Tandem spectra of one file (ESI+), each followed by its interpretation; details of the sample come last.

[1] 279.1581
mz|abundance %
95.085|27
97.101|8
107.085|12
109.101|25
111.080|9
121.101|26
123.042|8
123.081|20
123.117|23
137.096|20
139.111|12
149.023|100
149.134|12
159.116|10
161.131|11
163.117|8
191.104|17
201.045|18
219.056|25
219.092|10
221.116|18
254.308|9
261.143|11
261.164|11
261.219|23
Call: C16H23O4+; most likely C16H22O4 as [M+H]+. No structure assigned. Class: Benzene and substituted derivatives. RT 5350 s.
Possible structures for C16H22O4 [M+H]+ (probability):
  Dibutyl phthalate, CCCCOC(=O)c1ccccc1C(=O)OCCCC: 7%
  Octyl hydrogen phthalate, CCCCCCCCOC(=O)c1ccccc1C(=O)O: 4%
  not listed: 89%
Fragment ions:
  m/z 95.085 C7H11+
  m/z 97.101 C7H13+
  m/z 107.085 C8H11+
  m/z 109.101 C8H13+
  m/z 111.080 C7H11O+
  m/z 121.101 C9H13+
  m/z 123.081 C8H11O+
  m/z 123.117 C9H15+
  m/z 137.096 C9H13O+
  m/z 139.111 C9H15O+
  m/z 149.023 C8H5O3+
  m/z 159.116 C12H15+

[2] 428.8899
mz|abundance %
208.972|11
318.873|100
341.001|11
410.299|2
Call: Composition C9H16Cl6O4P+; not identified further. This scan alone may not settle the call. RT 5353 s.

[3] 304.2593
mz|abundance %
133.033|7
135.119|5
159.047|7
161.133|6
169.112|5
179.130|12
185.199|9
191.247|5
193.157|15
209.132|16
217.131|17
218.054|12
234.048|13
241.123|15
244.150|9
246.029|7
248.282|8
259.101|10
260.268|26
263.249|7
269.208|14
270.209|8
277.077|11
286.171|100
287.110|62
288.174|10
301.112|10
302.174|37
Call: Composition C18H35NNaO+; not identified further. Another ion of the same compound would help confirm this. Much of the strong signal is not assigned to this ion. RT 5354 s.

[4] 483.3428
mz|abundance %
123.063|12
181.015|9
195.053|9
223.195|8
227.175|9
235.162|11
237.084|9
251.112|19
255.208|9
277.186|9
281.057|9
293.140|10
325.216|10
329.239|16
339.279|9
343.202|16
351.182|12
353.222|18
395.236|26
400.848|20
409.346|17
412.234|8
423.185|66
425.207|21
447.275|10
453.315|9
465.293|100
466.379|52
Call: Tentative composition C29H48NaO4+. This scan alone may not settle the call. RT 5362 s.

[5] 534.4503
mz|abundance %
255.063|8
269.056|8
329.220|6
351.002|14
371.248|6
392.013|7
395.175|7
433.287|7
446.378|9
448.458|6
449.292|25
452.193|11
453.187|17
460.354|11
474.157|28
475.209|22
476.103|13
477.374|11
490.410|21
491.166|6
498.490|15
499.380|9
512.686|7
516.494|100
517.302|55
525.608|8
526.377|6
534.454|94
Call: Tentative composition C33H60NO4+. This scan alone may not settle the call. Much of the strong signal is not assigned to this ion. RT 5367 s.

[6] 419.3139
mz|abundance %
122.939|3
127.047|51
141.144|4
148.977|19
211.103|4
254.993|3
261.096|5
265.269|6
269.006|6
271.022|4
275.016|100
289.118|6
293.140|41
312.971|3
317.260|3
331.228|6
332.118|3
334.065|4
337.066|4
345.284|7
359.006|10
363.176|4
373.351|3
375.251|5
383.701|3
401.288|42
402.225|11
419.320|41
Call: Tentative composition C26H43O4+. This scan alone may not settle the call. Much of the strong signal is not assigned to this ion. RT 5372 s.

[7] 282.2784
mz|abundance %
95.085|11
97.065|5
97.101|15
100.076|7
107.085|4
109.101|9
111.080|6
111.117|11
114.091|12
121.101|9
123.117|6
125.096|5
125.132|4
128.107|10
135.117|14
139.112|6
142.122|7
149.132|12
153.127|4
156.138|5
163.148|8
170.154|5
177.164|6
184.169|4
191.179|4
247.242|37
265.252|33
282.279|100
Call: Tentatively the lipid FA 18:1 amide (C18H35NO, [M+H]+). RT 5374 s.
Fragment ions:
  m/z 95.085 C7H11+
  m/z 97.065 C6H9O+
  m/z 97.101 C7H13+
  m/z 100.076 C5H10NO+
  m/z 107.085 C8H11+
  m/z 109.101 C8H13+
  m/z 111.080 C7H11O+
  m/z 111.117 C8H15+
  m/z 114.091 C6H12NO+
  m/z 121.101 C9H13+
  m/z 123.117 C9H15+
  m/z 125.096 C8H13O+
  m/z 125.132 C9H17+
  m/z 128.107 C7H14NO+
  m/z 135.117 C10H15+
  m/z 139.112 C9H15O+
  m/z 142.122 C8H16NO+
  m/z 149.132 C11H17+
  m/z 153.127 C10H17O+
  m/z 156.138 C9H18NO+
  m/z 170.154 C10H20NO+
  m/z 184.169 C11H22NO+
  m/z 247.242 C18H31+
  m/z 265.252 C18H33O+
  m/z 282.279 precursor

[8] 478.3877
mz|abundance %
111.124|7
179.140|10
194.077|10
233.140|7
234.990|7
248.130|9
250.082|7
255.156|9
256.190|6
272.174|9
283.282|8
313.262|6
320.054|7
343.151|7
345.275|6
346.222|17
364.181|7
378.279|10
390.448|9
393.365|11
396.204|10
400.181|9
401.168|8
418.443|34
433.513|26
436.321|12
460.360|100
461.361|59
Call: Tentative composition C29H52NO4+. RT 5385 s.

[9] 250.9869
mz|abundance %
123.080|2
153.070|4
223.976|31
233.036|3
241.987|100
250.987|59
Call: Likely inorganic or metal-containing ion. RT 5387 s.

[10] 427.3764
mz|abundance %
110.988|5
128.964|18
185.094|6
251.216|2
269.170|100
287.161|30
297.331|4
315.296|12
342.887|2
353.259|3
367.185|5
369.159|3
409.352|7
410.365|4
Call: Composition C26H51O4+; not identified further. This scan alone may not settle the call. Much of the strong signal is not assigned to this ion. RT 5394 s.

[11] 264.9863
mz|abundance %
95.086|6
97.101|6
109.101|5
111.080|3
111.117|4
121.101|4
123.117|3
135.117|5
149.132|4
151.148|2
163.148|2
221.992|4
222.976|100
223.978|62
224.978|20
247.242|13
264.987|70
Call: Losses from the precursor: C2H2O to 222.976. No formula scored well. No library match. RT 5394 s.

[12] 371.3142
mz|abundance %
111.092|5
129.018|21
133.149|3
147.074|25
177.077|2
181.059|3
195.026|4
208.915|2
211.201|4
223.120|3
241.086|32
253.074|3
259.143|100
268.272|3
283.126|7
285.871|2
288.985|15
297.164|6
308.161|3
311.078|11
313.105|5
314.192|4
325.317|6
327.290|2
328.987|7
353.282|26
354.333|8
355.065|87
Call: Composition C22H43O4+; not identified further. This scan alone may not settle the call. Much of the strong signal is not assigned to this ion. RT 5396 s.

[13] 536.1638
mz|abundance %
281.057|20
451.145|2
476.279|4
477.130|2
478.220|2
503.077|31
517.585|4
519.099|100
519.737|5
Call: Likely siloxane background ion. This scan alone may not settle the call. RT 5398 s.

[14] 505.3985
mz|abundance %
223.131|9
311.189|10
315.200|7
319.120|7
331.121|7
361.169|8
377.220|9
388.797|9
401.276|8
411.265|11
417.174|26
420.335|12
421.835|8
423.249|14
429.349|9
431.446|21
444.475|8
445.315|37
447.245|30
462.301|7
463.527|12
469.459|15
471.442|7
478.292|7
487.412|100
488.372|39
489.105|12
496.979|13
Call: Tentative composition C30H53N2O4+. This scan alone may not settle the call. RT 5400 s.

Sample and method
Organism or sample type: Mus musculus
MS platform: LTQ Orbitrap Velos
This injection: strain: C57BL/6J; treatment: West Nile virus E218A mutant; extract: MPLEx chloroform/methanol, lipid phase; method: LC-MS/MS lipidomics, positive mode, C18 150 mm; time: 4 days; material: brain cortex
Data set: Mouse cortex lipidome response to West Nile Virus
